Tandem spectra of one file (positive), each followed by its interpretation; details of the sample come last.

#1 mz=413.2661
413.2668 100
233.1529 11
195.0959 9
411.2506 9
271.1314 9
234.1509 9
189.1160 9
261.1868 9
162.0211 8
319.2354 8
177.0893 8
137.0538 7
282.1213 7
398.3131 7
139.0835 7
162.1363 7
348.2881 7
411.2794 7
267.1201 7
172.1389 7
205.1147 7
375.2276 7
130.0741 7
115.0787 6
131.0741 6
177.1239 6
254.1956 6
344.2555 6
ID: Ion formula probably C24H38NaO4+. A better scan would help confirm this. Eluted at 4.7 min.

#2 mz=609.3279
180.1012 100 C10H14NO2+
303.1688 59 C17H23N2O3+
181.1032 26
609.3240 17 precursor
484.2368 11 C30H32N2O4+•
164.0674 9
413.2579 8 C28H33N2O+
607.3036 8
304.1736 8
124.0788 8
305.1808 7 C12H25N4O5+
485.2459 6
286.1212 5 C20H16NO+
569.2515 5
527.1924 5
429.2202 5
182.0691 5
120.0843 4
487.2536 4 C25H35N4O6+
508.3582 4
447.2410 4
492.2464 4
373.2672 4
484.1847 3
563.2116 3
606.2990 3
162.0906 3
245.1243 3
ID: Ion C33H45N4O7+, likely [M+H]+ of C33H44N4O7; structure open. Likely class: Tetrapyrroles and derivatives. Eluted at 4.7 min.
Possible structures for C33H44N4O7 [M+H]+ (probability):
  CCC1=C(C)C(Cc2[nH]c(Cc3[nH]c(CC4NC(=O)C(C)=C4CCO)c(C)c3CCC(=O)O)c(CCC(=O)O)c2C)NC1=O (0.30)
  CC=C1C(=O)NC(Cc2[nH]c(Cc3[nH]c(=CC4NC(=O)C(C)C4CC)c(=CO)c3CCC(=O)O)c(CCC(=O)O)c2C)C1C (0.04)
  CCC1C(=O)NC(Cc2[nH]c(Cc3[nH]c(C=C4NC(=O)C(C)C4CC)c(C)c3CCC(=O)O)c(CCC(=O)O)c2C)C1=CO (0.04)
  other (0.62)

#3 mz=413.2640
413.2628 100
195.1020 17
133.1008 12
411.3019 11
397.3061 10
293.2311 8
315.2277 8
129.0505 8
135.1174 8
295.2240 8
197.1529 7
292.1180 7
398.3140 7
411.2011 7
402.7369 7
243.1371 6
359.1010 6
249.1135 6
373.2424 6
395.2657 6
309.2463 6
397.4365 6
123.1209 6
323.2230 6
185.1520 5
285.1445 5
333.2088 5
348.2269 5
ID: Ion formula probably C24H38NaO4+. A better scan would help confirm this. Eluted at 4.7 min.

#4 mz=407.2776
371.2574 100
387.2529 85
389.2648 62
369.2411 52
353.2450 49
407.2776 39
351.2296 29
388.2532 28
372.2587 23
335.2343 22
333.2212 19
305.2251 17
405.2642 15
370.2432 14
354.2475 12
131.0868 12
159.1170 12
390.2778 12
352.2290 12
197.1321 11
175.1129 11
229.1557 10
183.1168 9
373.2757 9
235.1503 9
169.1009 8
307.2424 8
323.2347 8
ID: Composition C24H39O5+; not identified further. Eluted at 4.7 min.

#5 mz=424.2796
196.1308 100
168.1368 56 C10H18NO+
309.2155 51 C17H29N2O3+
369.2425 23 C22H31N3O2+•
353.2432 12 C19H33N2O4+
197.1348 12
372.2567 9
116.0729 8
424.2746 7 precursor
405.2802 6
387.2514 6
389.2774 6
371.2607 6
183.1193 5
310.2184 5
157.0985 5
407.2775 5
351.2368 5
279.1783 4
370.2610 4
175.1107 4
327.2308 4
149.1306 4
195.1328 4
406.2774 4
422.2257 4
190.0922 3
169.0995 3
ID: Ion C22H38N3O5+, likely [M+H]+ of C22H37N3O5; structure open. A better scan would help confirm this. Eluted at 4.7 min.

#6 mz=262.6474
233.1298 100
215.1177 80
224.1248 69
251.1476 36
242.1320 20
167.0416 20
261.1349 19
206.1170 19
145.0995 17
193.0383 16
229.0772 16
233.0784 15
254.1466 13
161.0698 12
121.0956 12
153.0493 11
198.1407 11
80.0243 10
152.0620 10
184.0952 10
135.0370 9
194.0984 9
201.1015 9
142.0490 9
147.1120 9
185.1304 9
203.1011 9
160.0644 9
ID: No formula scored well. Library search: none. Eluted at 4.8 min.

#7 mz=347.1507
165.0907 100 C10H13O2+
301.1447 85 C15H25O4S+
245.0823 68 C11H17O4S+
302.1479 17
347.1536 10 precursor
329.1386 8 C16H25O5S+
246.0820 6
211.0953 5 C11H15O4+
291.0908 5 C12H19O6S+
148.0803 5
166.0908 5
301.0881 4
159.1146 4
137.0935 4
81.0722 4
129.0677 4
111.0437 3
327.1755 3
282.2451 3
289.1894 3
211.1156 3
313.1891 3
173.1122 3
229.0341 3
169.0865 3
283.1391 3
90.0481 3
259.2043 3
ID: Ion C16H27O6S+, likely [M+H]+ of C16H26O6S; structure open. Eluted at 4.8 min.

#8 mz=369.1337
369.1328 100 precursor
355.2630 49
247.1661 21 C14H24NaO2+
147.1148 17
145.1014 16 C11H13+
133.1015 15 C10H13+
261.1828 14 C15H26NaO2+
313.0671 13
353.2471 12
211.1461 12
161.1319 11 C12H17+
259.1669 11 C15H24NaO2+
119.0846 11 C9H11+
213.1614 10
199.1440 9
107.0862 9 C8H11+
159.1159 8 C12H15+
157.1013 7 C12H13+
121.0991 7
243.1713 7 C15H24NaO+
185.1325 6 C14H17+
187.1454 6
229.1584 6
225.1633 6
269.0834 6 C13H17O4S+
135.1164 5 C10H15+
254.1983 5
337.2494 5
ID: Ion C16H26NaO6S+, likely [M+Na]+ of C16H26O6S; structure open. Another ion of the same compound would help confirm this. Eluted at 4.8 min.

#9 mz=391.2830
373.2722 100 C24H37O3+
355.2618 54 C24H35O2+
374.2774 22
389.2668 15
371.2554 11
356.2672 11
391.2823 11 precursor
353.2455 8
159.1167 7 C12H15+
133.1002 7 C10H13+
207.1360 7 C13H19O2+
261.1833 6 C17H25O2+
247.1682 6 C16H23O2+
147.1167 6 C11H15+
213.1625 5 C16H21+
119.0852 5 C9H11+
145.1002 5 C11H13+
161.1329 4 C12H17+
337.2512 4 C24H33O+
173.1309 4 C13H17+
231.1712 4
372.2596 3
375.2799 3
135.1152 3
335.2348 3
107.0878 3
211.1466 3
157.1008 3
ID: Tentatively cholic acid, CC(CCC(=O)O)C1CCC2C3C(O)CC4CC(O)CCC4(C)C3CC(O)C12C or a related isomer (C24H40O5, [M+H-H2O]+). Likely class: Steroids and steroid derivatives. Eluted at 4.8 min.
Possible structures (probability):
  3beta-Hydroxy-11-oxo-5beta-cholan-24-oic Acid, CC(CCC(=O)O)C1CCC2C3CCC4CC(O)CCC4(C)C3C(=O)CC12C as [M+H]+ (0.06)
  cholic acid, CC(CCC(=O)O)C1CCC2C3C(O)CC4CC(O)CCC4(C)C3CC(O)C12C as [M+H-H2O]+ (0.04)
  3a,7k-chenodeoxy-cholic-acid, CC(CCC(=O)O)C1CCC2C3C(=O)CC4CC(O)CCC4(C)C3CCC12C as [M+H]+ (0.04)
  other (0.86)

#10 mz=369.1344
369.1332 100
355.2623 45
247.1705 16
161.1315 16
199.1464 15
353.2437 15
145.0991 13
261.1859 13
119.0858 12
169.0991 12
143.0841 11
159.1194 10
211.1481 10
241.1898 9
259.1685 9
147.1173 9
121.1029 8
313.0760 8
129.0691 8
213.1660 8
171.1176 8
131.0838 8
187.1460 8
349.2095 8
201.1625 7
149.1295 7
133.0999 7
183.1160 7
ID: Ion formula probably C16H26NaO6S+. Another ion of the same compound would help confirm this. Eluted at 4.8 min.

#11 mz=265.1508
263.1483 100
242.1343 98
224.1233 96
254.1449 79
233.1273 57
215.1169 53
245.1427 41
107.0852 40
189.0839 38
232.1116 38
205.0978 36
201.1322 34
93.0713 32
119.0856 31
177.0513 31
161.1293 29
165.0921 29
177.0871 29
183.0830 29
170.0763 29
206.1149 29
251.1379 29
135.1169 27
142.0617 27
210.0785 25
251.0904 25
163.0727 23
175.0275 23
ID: By mass alone: 135.1169 C10H15+, 107.0852 C8H11+. No formula scored well. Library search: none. Eluted at 4.9 min.

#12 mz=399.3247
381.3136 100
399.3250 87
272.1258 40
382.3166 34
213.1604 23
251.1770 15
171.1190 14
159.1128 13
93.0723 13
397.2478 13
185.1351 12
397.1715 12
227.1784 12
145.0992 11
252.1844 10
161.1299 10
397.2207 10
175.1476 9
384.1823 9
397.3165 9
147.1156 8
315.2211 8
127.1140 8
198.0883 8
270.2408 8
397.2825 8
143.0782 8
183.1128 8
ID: Composition C27H43O2+; not identified further. Eluted at 4.9 min.

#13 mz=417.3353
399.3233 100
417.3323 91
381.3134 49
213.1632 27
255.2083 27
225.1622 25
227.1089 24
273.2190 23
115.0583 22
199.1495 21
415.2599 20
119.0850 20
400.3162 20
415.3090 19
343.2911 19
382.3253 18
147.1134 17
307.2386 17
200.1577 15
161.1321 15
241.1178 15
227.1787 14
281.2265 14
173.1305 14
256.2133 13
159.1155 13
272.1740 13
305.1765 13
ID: Composition C27H45O3+; not identified further. Eluted at 4.9 min.

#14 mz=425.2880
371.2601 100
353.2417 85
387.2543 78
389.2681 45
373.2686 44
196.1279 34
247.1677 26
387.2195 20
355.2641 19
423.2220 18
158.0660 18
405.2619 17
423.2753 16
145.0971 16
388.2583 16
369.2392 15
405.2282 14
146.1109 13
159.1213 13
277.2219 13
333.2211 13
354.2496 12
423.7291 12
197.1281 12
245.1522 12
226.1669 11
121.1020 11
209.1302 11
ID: Ion formula probably C24H41O6+. Much of the strong signal is not assigned to this ion. Eluted at 4.9 min.

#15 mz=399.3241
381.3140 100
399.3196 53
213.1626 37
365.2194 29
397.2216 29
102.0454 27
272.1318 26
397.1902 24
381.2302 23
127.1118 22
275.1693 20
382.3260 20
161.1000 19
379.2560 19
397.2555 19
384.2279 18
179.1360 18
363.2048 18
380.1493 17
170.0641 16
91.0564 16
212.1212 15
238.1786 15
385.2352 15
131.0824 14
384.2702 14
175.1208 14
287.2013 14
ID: Mass differences fit H2O to 381.3140. Formula candidates: C27H43O2+ (score 0.48, explains 26%). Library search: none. Eluted at 4.9 min.

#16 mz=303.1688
303.1686 100 precursor
243.1489 57 C15H19N2O+
215.1183 15 C13H15N2O+
166.0851 14 C9H12NO2+
224.1239 11
244.1505 9
148.0763 7 C9H10NO+
229.1339 7 C14H17N2O+
233.1290 7 C13H17N2O2+
230.1417 6 C14H18N2O+•
226.1228 5 C15H16NO+
198.1316 5
214.1064 5
231.1504 4
227.1171 4 C14H15N2O+
120.0793 4 C8H10N+
242.1288 4
215.1531 4 C14H19N2+
213.1012 4 C13H13N2O+
228.1181 3
124.0764 3 C7H10NO+
216.1246 3
275.1703 3
199.0847 3 C12H11N2O+
260.1399 3
274.1604 3
201.1023 2
138.0784 2
ID: Tentatively CCC1=C(C)C(=O)NC1=Cc1[nH]c(C)c(CCC(=O)O)c1C or a related isomer (C17H22N2O3, [M+H]+). Likely class: Tetrapyrroles and derivatives. Eluted at 4.9 min.
Possible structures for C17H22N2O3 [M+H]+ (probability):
  CCC1=C(C)C(=O)NC1=Cc1[nH]c(C)c(CCC(=O)O)c1C (0.20)
  CCC1=C(CC)C(=Cc2[nH]cc(CCC(=O)O)c2C)NC1=O (0.04)
  CCC1=C(C)C(=O)NC1=Cc1cc(C)c(CCCC(=O)O)[nH]1 (0.03)
  other (0.73)

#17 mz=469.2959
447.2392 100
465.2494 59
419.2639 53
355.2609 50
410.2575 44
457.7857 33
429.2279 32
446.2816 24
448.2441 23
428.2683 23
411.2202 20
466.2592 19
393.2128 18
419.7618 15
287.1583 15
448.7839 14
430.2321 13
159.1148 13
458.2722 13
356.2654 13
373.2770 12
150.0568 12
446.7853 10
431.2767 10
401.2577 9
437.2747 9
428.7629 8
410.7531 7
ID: No formula scored well. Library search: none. Eluted at 4.9 min.

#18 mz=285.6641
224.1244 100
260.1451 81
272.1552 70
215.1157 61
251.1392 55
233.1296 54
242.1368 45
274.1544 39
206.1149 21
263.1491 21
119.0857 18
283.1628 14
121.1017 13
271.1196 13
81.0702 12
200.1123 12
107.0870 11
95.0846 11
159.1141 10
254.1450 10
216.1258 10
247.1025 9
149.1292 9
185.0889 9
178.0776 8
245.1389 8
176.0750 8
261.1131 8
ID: By mass alone: 81.0702 C6H9+. No formula scored well. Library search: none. Eluted at 5.0 min.

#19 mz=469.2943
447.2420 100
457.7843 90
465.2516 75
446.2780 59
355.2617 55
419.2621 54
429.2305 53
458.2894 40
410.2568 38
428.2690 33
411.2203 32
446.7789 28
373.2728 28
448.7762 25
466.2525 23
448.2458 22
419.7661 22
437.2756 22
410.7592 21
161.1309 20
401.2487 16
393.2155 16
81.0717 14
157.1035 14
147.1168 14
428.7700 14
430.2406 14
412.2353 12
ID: By mass alone: 147.1168 C11H15+. No formula scored well. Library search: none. Eluted at 5.0 min.

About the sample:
Species: Mus musculus
Instrument: maXis
Preparation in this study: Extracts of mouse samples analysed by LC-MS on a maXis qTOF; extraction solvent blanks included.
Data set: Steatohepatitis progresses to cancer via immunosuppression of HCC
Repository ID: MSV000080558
